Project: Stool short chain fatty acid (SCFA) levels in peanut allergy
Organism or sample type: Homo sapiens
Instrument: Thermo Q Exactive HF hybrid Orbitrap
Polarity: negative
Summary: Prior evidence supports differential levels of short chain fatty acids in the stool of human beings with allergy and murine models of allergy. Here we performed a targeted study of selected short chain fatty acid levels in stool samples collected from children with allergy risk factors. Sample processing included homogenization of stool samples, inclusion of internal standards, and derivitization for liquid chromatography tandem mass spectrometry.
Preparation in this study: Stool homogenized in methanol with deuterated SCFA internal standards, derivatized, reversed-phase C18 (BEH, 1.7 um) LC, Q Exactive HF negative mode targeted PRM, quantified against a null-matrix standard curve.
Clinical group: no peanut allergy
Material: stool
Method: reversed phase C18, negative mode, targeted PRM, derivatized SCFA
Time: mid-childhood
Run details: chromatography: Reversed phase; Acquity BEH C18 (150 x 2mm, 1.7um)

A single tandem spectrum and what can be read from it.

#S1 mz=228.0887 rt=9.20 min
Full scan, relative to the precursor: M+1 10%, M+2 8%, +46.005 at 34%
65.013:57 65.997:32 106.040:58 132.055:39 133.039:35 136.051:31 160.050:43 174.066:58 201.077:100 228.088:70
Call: Mass differences fit HCN to 201.077. Fragments: 201.077 C10H9N4O-, 106.040 C5H4N3-. Likely formula C11H11N5O ([M-H]-, ion C11H10N5O-). Estimated probability 0.87.
